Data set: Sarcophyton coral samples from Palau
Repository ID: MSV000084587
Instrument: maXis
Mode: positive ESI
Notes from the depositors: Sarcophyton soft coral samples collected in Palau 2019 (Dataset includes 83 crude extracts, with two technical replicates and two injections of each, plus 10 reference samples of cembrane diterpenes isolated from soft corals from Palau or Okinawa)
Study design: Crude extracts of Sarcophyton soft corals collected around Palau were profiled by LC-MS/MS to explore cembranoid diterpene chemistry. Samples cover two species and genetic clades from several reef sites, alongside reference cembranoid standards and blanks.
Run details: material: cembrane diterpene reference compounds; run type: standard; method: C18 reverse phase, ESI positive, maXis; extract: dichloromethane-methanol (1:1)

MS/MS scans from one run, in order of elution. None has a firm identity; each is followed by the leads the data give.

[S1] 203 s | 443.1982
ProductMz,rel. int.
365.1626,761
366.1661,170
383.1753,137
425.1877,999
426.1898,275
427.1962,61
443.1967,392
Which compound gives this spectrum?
Losses from the precursor: H2O to 425.1877, C2H4O2 to 383.1753.

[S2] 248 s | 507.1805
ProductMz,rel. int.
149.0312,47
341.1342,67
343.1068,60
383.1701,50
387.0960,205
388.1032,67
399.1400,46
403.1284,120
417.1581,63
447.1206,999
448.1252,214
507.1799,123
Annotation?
Candidate ion formulas, none certain: C24H31N2O8S+ (score 0.22, explains 74%).

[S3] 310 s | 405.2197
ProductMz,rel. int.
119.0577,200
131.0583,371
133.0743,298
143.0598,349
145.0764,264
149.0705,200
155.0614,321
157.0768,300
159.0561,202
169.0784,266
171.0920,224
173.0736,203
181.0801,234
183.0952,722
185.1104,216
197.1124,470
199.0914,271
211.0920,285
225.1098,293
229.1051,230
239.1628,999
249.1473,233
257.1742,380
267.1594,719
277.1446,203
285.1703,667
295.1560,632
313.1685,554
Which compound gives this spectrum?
Low-mass fragments fit 171.0920 C11H11N2+, 149.0705 C8H9N2O+, 145.0764 C9H9N2+, 143.0598 C9H7N2+.

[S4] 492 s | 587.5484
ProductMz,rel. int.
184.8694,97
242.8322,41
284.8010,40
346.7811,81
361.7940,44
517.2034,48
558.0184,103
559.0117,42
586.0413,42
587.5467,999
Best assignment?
Likely inorganic or metal-containing ion. This scan alone may not settle the call. Estimated probability 0.56.

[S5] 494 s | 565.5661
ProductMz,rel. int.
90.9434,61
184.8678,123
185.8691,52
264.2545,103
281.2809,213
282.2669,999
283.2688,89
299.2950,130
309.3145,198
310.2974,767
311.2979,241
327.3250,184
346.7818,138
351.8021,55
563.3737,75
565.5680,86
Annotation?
Candidate ion formulas, none certain: C36H73N2O2+ (score 0.11, explains 49%).

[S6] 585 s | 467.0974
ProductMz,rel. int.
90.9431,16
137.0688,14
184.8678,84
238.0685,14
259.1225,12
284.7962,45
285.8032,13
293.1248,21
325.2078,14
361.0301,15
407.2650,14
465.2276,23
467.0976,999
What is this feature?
Likely inorganic or metal-containing ion. Estimated probability 0.80.

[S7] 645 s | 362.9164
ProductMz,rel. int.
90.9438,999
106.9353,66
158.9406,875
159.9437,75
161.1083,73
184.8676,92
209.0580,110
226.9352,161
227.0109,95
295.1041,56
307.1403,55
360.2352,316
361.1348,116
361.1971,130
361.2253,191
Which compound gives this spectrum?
Likely inorganic or metal-containing ion. Estimated probability 0.80.

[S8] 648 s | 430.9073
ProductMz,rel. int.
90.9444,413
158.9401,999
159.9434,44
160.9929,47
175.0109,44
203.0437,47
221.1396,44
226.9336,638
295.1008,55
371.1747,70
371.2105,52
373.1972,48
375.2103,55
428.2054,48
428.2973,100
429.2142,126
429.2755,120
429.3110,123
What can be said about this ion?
Likely inorganic or metal-containing ion. Estimated probability 0.80.
